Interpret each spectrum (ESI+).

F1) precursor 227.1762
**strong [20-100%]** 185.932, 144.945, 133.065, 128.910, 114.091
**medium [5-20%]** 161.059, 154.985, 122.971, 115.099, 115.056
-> Composition C12H23N2O2+; not identified further. This scan alone may not settle the call. Some main peaks are unassigned, so the spectrum may be mixed. tR 154 s.

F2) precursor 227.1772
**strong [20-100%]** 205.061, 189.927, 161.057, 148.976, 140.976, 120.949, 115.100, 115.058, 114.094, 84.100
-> Composition C12H23N2O2+; not identified further. This scan alone may not settle the call. Some main peaks are unassigned, so the spectrum may be mixed. tR 155 s.

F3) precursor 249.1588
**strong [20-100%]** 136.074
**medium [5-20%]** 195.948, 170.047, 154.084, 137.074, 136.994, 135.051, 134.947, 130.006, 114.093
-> Composition C12H22N2NaO2+; not identified further. This scan alone may not settle the call. tR 159 s.
Peaks:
m/z 135.051 C5H8N2NaO+

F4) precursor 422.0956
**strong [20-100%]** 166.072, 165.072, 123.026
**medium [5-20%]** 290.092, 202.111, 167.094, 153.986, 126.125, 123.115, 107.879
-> [M+H]+ of C21H23BrFNO2; a weak lead is Bromperidol, O=C(CCCN1CCC(O)(c2ccc(Br)cc2)CC1)c1ccc(F)cc1 or something close to it. What was isolated is the M+2 isotope of that ion. tR 180 s.

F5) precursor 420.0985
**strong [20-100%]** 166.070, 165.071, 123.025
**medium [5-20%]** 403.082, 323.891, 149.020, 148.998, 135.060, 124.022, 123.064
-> [M+H]+ of C21H23BrFNO2; best candidate, uncertain: Bromperidol, O=C(CCCN1CCC(O)(c2ccc(Br)cc2)CC1)c1ccc(F)cc1. Likely class: Organooxygen compounds. tR 182 s.
Peaks:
m/z 135.060 C9H8F+
m/z 123.025 C7H4FO+
Chance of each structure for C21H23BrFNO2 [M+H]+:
Bromperidol, O=C(CCCN1CCC(O)(c2ccc(Br)cc2)CC1)c1ccc(F)cc1, p=0.61
other, p=0.39

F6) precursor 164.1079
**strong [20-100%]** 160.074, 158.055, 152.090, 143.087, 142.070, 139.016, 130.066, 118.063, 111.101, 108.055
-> Tentative composition C10H14NO+. This scan alone may not settle the call. Some main peaks are unassigned, so the spectrum may be mixed. tR 183 s.

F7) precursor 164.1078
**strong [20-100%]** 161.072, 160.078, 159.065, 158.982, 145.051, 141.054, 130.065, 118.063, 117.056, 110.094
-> Tentative composition C10H14NO+. This scan alone may not settle the call. Some main peaks are unassigned, so the spectrum may be mixed. tR 184 s.

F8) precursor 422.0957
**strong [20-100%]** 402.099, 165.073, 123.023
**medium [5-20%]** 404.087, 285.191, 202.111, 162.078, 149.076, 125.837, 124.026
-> Tentative composition C21H24BrFNO2+. What was isolated is the M+2 isotope of that ion. tR 188 s.

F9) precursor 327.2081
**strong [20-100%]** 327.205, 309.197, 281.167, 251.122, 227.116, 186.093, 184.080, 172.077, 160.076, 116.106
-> [M+H]+ of C20H26N2O2, probably hydroquinidine, CCC1CN2CCC1CC2C(O)c1ccnc2ccc(OC)cc12. tR 188 s.
Peaks:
m/z 327.205 C20H27N2O2+ (precursor)
m/z 309.197 C20H25N2O+ (loss of H2O)
m/z 281.167 C18H21N2O+ (loss of C2H6O)
m/z 227.116 C14H15N2O+
m/z 186.093 C12H12NO+
m/z 172.077 C11H10NO+
m/z 160.076 C10H10NO+
m/z 116.106 C6H14NO+
Chance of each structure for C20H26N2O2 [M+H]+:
hydroquinidine, CCC1CN2CCC1CC2C(O)c1ccnc2ccc(OC)cc12, p=0.77
CC=CC1CCN(C)C(C(O)c2ccnc3ccc(OC)cc23)C1, p=0.05
C=CC1CNCCC1CCC(O)c1ccnc2ccc(OC)cc12, p=0.04
other, p=0.14

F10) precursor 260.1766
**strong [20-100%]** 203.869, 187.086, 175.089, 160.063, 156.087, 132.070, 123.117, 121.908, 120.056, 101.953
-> Composition C15H22N3O+; not identified further. Some main peaks are unassigned, so the spectrum may be mixed. tR 194 s.

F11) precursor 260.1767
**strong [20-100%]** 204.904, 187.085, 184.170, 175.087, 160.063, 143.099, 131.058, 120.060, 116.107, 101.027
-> [M+H]+ of C15H21N3O; best candidate, uncertain: Primaquine, COc1cc(NC(C)CCCN)c2ncccc2c1. tR 196 s.

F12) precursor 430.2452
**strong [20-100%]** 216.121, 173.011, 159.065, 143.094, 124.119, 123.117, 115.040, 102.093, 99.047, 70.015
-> [M+H]+ of C21H35NO8, probably COC(=O)CCC(=O)OCCN1C(C)(C)CC(OC(=O)CCC(=O)OC)CC1(C)C. This scan alone may not settle the call. tR 206 s.
Peaks:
m/z 216.121 C10H18NO4+
m/z 159.065 C7H11O4+ from *CCOC(=O)CCC(=O)OC
m/z 123.117 C9H15+
m/z 115.040 C5H7O3+ from *C(=O)CCC(=O)OC
m/z 102.093 C5H12NO+
Chance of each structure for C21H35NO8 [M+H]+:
COC(=O)CCC(=O)OCCN1C(C)(C)CC(OC(=O)CCC(=O)OC)CC1(C)C, p=0.73
other, p=0.27

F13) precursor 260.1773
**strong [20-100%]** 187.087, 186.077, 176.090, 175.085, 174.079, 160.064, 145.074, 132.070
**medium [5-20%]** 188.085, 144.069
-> [M+H]+ of C15H21N3O; best candidate, uncertain: Primaquine, COc1cc(NC(C)CCCN)c2ncccc2c1. Likely class: Quinolines and derivatives. tR 210 s.
Peaks:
m/z 187.087 C11H11N2O+ (loss of C4H11N)
m/z 175.085 C10H11N2O+ (loss of C5H11N)
Chance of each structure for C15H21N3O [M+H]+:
Primaquine, COc1cc(NC(C)CCCN)c2ncccc2c1, p=0.61
1-N-(6-methoxyquinolin-8-yl)pentane-1,4-diamine, COc1cc(NCCCC(C)N)c2ncccc2c1, p=0.12
3-N-(6-methoxyquinolin-8-yl)pentane-1,3-diamine, CCC(CCN)Nc1cc(OC)cc2cccnc12, p=0.06
other, p=0.21

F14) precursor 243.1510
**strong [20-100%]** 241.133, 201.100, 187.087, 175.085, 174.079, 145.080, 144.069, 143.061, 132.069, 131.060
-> Ion C15H19N2O+, likely [M+H]+ of C15H18N2O; structure open. tR 214 s.
Peaks:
m/z 201.100 C12H13N2O+ (loss of C3H6)
m/z 187.087 C11H11N2O+ (loss of C4H8)
m/z 175.085 C10H11N2O+ (loss of C5H8)
m/z 143.061 C9H7N2+
m/z 131.060 C8H7N2+
Chance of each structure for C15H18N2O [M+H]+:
6-methoxy-N-pent-4-en-2-ylquinolin-8-amine, C=CCC(C)Nc1cc(OC)cc2cccnc12, p=0.29
other, p=0.71

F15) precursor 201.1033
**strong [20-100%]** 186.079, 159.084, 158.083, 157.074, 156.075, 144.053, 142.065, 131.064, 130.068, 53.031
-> Tentative composition C12H13N2O+. This scan alone may not settle the call. Some main peaks are unassigned, so the spectrum may be mixed. tR 215 s.

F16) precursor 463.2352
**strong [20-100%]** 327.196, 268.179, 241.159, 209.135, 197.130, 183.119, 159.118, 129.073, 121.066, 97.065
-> Likely hydrocortisone hemisuccinate, CC12CCC(=O)C=C1CCC1C2C(O)CC2(C)C1CCC2(O)C(=O)COC(=O)CCC(=O)O or a close isomer (C25H34O8, [M+H]+). tR 258 s.
Peaks:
m/z 327.196 C21H27O3+
m/z 241.159 C17H21O+
m/z 197.130 C15H17+
m/z 159.118 C12H15+
m/z 121.066 C8H9O+
m/z 97.065 C6H9O+
Chance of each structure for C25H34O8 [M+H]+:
hydrocortisone hemisuccinate, CC12CCC(=O)C=C1CCC1C2C(O)CC2(C)C1CCC2(O)C(=O)COC(=O)CCC(=O)O, p=0.25
CC12CCC(=O)C=C1CCC1C2C(O)CC2(C)C1CCC2(O)CC(=O)OC(=O)CCC(=O)O, p=0.14
CC12CCC(=O)C=C1CCC1C2C(OC(=O)CCC(=O)O)CC2(C)C1CCC2(O)C(=O)CO, p=0.09
CC12CCC(=O)CC1=CCC1C2C(O)CC2(C)C1CCC2(O)C(=O)COC(=O)CCC(=O)O, p=0.05
other, p=0.47

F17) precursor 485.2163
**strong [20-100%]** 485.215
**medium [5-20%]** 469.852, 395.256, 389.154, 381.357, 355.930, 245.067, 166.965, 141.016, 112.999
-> Tentative composition C25H34NaO8+. Another ion of the same compound would help confirm this. tR 259 s.

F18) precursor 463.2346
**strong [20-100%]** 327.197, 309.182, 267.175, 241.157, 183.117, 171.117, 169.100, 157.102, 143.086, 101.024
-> [M+H]+ of C25H34O8, probably hydrocortisone hemisuccinate, CC12CCC(=O)C=C1CCC1C2C(O)CC2(C)C1CCC2(O)C(=O)COC(=O)CCC(=O)O. Likely class: Steroids and steroid derivatives. tR 260 s.
Peaks:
m/z 309.182 C21H25O2+
m/z 267.175 C19H23O+
m/z 241.157 C17H21O+
m/z 183.117 C14H15+
m/z 171.117 C13H15+
m/z 169.100 C13H13+
m/z 157.102 C12H13+
m/z 143.086 C11H11+
m/z 101.024 C4H5O3+ from *C(=O)CCC(=O)O
Chance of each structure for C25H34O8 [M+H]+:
hydrocortisone hemisuccinate, CC12CCC(=O)C=C1CCC1C2C(O)CC2(C)C1CCC2(O)C(=O)COC(=O)CCC(=O)O, p=0.75
CC1C(O)C2C(CCC3=CC(=O)CCC32C)C2CCC(O)(C(=O)COC(=O)CCC(=O)O)C12, p=0.06
CC12CCC(=O)C=C1CCC1C2C(OC(=O)CCC(=O)O)CC2(C)C1CCC2(O)C(=O)CO, p=0.05
other, p=0.14

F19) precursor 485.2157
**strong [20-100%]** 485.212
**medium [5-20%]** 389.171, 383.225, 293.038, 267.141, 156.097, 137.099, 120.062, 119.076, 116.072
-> Composition C25H34NaO8+; not identified further. Another ion of the same compound would help confirm this. tR 261 s.

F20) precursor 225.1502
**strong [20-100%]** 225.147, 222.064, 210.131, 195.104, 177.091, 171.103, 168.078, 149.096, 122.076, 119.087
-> Tentative composition C13H21O3+. This scan alone may not settle the call. Some main peaks are unassigned, so the spectrum may be mixed. tR 282 s.

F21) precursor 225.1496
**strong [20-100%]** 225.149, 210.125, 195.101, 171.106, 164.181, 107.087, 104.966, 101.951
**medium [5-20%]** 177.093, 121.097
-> Tentative composition C13H21O3+. This scan alone may not settle the call. Some main peaks are unassigned, so the spectrum may be mixed. tR 283 s.

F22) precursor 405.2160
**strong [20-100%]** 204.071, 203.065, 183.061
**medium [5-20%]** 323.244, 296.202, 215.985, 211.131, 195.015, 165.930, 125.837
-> [M+H]+ of C26H26F2N2; best candidate, uncertain: flunarizine, Fc1ccc(C(c2ccc(F)cc2)N2CCN(CC=Cc3ccccc3)CC2)cc1. Some main peaks are unassigned, so the spectrum may be mixed. tR 286 s.

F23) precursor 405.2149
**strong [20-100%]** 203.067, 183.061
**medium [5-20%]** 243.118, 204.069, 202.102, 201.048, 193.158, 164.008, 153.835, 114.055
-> [M+H]+ of C26H26F2N2; best candidate, uncertain: flunarizine, Fc1ccc(C(c2ccc(F)cc2)N2CCN(CC=Cc3ccccc3)CC2)cc1. tR 288 s.
Peaks:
m/z 243.118 C19H15+
m/z 203.067 C13H9F2+
m/z 202.102 C13H13FN+
m/z 201.048 C13H7F2+
m/z 183.061 C13H8F+
Chance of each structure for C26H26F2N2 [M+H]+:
flunarizine, Fc1ccc(C(c2ccc(F)cc2)N2CCN(CC=Cc3ccccc3)CC2)cc1, p=0.61
other, p=0.39

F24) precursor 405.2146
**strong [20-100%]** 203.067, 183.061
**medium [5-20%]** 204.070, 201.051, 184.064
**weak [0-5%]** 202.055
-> [M+H]+ of C26H26F2N2; best candidate, uncertain: flunarizine, Fc1ccc(C(c2ccc(F)cc2)N2CCN(CC=Cc3ccccc3)CC2)cc1. tR 292 s.
Peaks:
m/z 203.067 C13H9F2+
m/z 201.051 C13H7F2+
m/z 183.061 C13H8F+
Chance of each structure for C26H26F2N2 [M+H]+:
flunarizine, Fc1ccc(C(c2ccc(F)cc2)N2CCN(CC=Cc3ccccc3)CC2)cc1, p=0.67
other, p=0.33

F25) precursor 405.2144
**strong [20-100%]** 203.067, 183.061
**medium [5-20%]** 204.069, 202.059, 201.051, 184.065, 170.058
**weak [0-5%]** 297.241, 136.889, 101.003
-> [M+H]+ of C26H26F2N2; best candidate, uncertain: flunarizine, Fc1ccc(C(c2ccc(F)cc2)N2CCN(CC=Cc3ccccc3)CC2)cc1. tR 293 s.
Peaks:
m/z 203.067 C13H9F2+
m/z 201.051 C13H7F2+
m/z 183.061 C13H8F+
Chance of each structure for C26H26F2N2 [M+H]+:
flunarizine, Fc1ccc(C(c2ccc(F)cc2)N2CCN(CC=Cc3ccccc3)CC2)cc1, p=0.65
other, p=0.35

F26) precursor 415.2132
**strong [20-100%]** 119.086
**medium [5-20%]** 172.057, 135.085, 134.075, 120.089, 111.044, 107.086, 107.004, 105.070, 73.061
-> Composition C24H31O6+; not identified further. This scan alone may not settle the call. tR 312 s.
Peaks:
m/z 119.086 C9H11+
m/z 111.044 C6H7O2+
m/z 107.086 C8H11+
m/z 105.070 C8H9+

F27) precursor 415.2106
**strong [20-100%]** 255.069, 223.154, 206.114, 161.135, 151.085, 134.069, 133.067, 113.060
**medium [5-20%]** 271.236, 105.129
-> Tentative composition C22H32NaO6+. This scan alone may not settle the call. Some main peaks are unassigned, so the spectrum may be mixed. tR 330 s.

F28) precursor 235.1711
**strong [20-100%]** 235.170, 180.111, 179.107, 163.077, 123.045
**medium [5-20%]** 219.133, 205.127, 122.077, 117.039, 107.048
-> Ion C15H23O2+, likely [M+H]+ of C15H22O2; structure open. tR 351 s.
Peaks:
m/z 235.170 C15H23O2+ (precursor)
m/z 179.107 C11H15O2+ (loss of C4H8)
m/z 163.077 C10H11O2+ (loss of C5H12)
m/z 123.045 C7H7O2+
m/z 107.048 C7H7O+

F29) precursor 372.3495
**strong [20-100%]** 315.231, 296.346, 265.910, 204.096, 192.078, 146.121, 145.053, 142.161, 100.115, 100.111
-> Tentative composition C22H46NO3+. This scan alone may not settle the call. Some main peaks are unassigned, so the spectrum may be mixed. tR 357 s.

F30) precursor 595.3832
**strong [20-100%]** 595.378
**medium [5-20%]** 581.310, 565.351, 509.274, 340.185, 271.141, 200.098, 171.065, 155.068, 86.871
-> Tentative composition C33H55O9+. This scan alone may not settle the call. tR 371 s.

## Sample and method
Instrument: maXis
Extract: methanol
Dose: 10 µM
Run type: standard
Dataset: NIH Pharmacologically Active Library
